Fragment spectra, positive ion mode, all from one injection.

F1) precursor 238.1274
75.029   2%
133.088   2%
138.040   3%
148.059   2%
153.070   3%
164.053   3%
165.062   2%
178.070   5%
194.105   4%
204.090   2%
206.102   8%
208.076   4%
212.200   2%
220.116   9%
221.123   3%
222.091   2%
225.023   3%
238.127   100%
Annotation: Losses from the precursor: H2O to 220.116. It comes off at 3.4 min.

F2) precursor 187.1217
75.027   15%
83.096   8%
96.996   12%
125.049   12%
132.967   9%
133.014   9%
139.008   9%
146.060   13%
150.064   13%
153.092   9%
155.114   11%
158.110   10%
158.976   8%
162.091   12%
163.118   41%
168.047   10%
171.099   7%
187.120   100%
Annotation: Tentative composition C10H16N2Na+. Another ion of the same compound would help confirm this. Much of the strong signal is not assigned to this ion. It comes off at 3.5 min.

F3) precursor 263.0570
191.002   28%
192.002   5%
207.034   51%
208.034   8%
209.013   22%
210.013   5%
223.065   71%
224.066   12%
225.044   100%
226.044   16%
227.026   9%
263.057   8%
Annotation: Likely siloxane background ion. Estimated probability 0.95. It comes off at 3.5 min.

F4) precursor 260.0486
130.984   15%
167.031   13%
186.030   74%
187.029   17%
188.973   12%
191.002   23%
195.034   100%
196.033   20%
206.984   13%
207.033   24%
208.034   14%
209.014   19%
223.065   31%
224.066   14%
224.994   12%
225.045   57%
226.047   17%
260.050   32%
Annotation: Likely metal adduct ion. Estimated probability 0.54. It comes off at 3.6 min.

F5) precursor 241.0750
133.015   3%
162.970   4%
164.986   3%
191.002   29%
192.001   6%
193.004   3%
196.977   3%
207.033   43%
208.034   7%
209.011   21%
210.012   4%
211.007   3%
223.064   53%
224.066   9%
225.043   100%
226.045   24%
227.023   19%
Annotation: Likely siloxane background ion. Estimated probability 0.95. It comes off at 3.6 min.

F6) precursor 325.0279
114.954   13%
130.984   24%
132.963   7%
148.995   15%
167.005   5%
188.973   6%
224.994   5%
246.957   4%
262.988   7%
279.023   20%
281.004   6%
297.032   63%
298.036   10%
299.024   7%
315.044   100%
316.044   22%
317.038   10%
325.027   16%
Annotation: Probably not a sample metabolite as such: calcium adduct ion, CaC9H17O8S+. Estimated probability 0.61. It comes off at 3.6 min.

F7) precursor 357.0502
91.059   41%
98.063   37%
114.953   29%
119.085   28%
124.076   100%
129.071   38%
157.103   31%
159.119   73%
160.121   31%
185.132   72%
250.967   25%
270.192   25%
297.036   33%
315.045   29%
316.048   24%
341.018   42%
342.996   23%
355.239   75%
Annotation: Small ions: 124.076 C7H10NO+. It comes off at 3.6 min.

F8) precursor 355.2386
96.083   17%
97.067   6%
98.061   22% <C5H8NO+>
112.077   16% <C6H10NO+>
124.076   100% <C7H10NO+>
129.069   11%
131.085   14% <C10H11+>
141.070   6% <C11H9+>
142.080   10%
156.093   8%
157.100   14%
159.118   54%
185.134   59%
186.137   8%
209.128   23% <C11H17N2O2+>
270.184   14% <C18H24NO+ loss of C4H7NO>
315.044   6%
355.243   17%
Annotation: C22H31N2O2+; most likely C22H30N2O2 as [M+H]+. No structure assigned. This scan alone may not settle the call. Estimated probability 0.73. It comes off at 3.6 min.

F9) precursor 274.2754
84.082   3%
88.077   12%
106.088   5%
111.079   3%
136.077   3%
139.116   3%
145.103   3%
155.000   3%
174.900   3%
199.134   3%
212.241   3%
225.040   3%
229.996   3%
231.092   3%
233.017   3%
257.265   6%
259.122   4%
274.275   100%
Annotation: Tentative composition C16H36NO2+. It comes off at 3.7 min.

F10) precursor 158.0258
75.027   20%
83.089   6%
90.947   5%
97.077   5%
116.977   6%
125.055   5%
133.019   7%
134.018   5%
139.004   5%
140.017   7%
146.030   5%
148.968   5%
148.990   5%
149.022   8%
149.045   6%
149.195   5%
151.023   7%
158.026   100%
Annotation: Unassigned. It comes off at 3.7 min.

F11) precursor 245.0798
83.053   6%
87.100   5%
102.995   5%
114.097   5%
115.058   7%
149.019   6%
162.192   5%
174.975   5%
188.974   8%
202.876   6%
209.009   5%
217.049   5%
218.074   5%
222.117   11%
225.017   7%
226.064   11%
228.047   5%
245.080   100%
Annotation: Tentative composition C12H14NaO4+. This scan alone may not settle the call. It comes off at 3.8 min.

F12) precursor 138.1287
81.032   6%
81.074   5%
82.066   34% <C5H8N+ loss of C4H8>
91.052   6%
93.070   13% <C7H9+ loss of C2H7N>
95.087   5%
96.081   23% <C6H10N+ loss of C3H6>
109.077   8%
110.041   8%
110.101   22%
111.092   4%
117.079   4%
121.081   4%
121.102   26% <C9H13+ loss of NH3>
122.073   6%
122.106   8%
136.106   4%
138.129   100% <C9H16N+ precursor>
Annotation: The ion is C9H16N+. This scan alone may not settle the call. Estimated probability 0.93. It comes off at 3.8 min.
Candidates for C9H15N [M+H]+, with the chance of each: 0.31 Triallylamine, C=CCN(CC=C)CC=C; 0.03 4-methylideneoct-2-en-1-imine, C=C(C=CC=N)CCCC; 0.66 something else

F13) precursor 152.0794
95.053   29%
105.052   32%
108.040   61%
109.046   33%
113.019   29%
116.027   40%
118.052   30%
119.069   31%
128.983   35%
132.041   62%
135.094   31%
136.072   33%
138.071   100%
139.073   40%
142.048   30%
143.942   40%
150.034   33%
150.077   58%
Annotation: No annotation. It comes off at 3.8 min.

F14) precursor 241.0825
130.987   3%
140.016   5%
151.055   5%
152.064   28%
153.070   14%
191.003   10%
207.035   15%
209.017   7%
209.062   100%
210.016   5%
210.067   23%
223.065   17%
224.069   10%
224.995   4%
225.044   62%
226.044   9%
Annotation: Likely metal adduct ion. Estimated probability 0.54. It comes off at 3.8 min.

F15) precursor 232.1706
75.024   2%
91.054   2% <C7H7+>
98.061   6%
101.061   2%
101.107   1%
116.985   1%
119.085   25% <C9H11+>
120.090   4%
126.063   2%
126.092   4% <C7H12NO+>
145.054   2%
147.034   2%
155.118   1%
188.006   2%
205.047   1%
213.104   2%
226.050   1%
232.171   100% <C15H22NO+ precursor>
Annotation: Tentative composition C15H22NO+. Estimated probability 0.84. It comes off at 3.9 min.

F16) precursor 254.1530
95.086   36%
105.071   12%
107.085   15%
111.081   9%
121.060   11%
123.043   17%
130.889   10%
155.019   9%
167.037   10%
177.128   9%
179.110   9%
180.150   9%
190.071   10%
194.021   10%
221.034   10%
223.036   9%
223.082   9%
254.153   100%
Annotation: Tentative composition C15H21NNaO+. Another ion of the same compound would help confirm this. It comes off at 3.9 min.

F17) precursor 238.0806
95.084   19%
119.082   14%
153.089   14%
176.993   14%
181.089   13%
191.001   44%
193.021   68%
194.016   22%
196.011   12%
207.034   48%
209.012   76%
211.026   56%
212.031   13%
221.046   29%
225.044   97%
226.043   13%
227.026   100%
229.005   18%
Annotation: Probably not a sample metabolite as such: calcium adduct ion, CaC10H18N2S+. This scan alone may not settle the call. Estimated probability 0.85. It comes off at 3.9 min.

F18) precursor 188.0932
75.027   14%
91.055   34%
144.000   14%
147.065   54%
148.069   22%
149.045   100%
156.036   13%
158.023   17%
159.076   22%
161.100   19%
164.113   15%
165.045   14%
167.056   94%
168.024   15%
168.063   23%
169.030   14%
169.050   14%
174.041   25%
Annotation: Likely siloxane background ion. This scan alone may not settle the call. Estimated probability 0.93. It comes off at 3.9 min.

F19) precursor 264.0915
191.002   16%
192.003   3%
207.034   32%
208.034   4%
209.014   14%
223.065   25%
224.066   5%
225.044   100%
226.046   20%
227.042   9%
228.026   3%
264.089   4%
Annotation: Likely siloxane background ion. Estimated probability 0.95. It comes off at 3.9 min.

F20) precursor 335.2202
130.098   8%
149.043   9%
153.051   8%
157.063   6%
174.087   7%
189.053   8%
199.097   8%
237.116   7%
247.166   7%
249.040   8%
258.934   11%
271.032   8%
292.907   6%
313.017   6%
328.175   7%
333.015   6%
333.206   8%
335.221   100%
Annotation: Tentative composition C18H32NaO4+. It comes off at 3.9 min.

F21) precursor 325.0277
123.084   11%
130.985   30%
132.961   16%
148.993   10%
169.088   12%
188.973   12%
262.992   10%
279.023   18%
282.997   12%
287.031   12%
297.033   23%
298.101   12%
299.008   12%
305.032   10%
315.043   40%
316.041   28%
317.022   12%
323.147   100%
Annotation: Likely siloxane background ion. This scan alone may not settle the call. Estimated probability 0.89. It comes off at 3.9 min.

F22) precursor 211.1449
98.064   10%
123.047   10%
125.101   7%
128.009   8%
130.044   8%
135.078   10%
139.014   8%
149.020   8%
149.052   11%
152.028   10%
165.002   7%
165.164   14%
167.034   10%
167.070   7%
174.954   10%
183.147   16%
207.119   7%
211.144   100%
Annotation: The ion is C11H19N2O2+. This scan alone may not settle the call. It comes off at 3.9 min.

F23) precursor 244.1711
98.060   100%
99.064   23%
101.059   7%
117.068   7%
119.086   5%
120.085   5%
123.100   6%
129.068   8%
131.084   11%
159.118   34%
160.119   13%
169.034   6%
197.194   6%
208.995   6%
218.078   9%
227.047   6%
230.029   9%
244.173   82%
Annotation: Small ions: 159.118 C12H15+, 119.086 C9H11+. Tentative formulas, best first: C16H22NO+, score 0.14. It comes off at 4.0 min.

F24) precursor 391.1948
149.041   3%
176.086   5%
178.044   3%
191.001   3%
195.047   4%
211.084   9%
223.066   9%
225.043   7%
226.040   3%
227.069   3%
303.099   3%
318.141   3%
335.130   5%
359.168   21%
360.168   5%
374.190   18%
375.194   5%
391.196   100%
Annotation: Losses from the precursor: CH4O to 359.168, C4H8 to 335.130. It comes off at 4.0 min.

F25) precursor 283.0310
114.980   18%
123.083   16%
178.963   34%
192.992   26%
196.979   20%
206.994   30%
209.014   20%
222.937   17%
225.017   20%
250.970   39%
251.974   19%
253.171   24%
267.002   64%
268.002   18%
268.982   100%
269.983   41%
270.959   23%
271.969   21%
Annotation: Unknown. It comes off at 4.1 min.

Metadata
Organism or sample type: Eggerthella lenta
Mass spectrometer: maXis
Preparation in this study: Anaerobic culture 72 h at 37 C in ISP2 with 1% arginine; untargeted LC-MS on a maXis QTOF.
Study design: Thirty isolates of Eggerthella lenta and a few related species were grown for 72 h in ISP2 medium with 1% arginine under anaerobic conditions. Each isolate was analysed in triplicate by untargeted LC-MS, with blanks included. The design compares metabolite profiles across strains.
Setting: anaerobic, 37 C
Medium: ISP2 with 1% arginine
Time: 72 h
Method: maXis
Strain: CC86D54
Study: UCSF E lenta cultures of 30 isolates
